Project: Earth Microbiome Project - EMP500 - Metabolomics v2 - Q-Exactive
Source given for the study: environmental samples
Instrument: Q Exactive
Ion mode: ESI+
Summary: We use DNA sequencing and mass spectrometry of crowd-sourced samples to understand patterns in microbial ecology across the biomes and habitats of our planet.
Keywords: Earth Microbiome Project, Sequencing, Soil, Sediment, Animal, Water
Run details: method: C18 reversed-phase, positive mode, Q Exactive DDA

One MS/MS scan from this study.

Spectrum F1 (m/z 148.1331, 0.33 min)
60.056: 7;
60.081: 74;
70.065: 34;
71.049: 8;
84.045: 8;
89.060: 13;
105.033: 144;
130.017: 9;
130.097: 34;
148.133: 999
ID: Tentative composition C7H18NO2+.
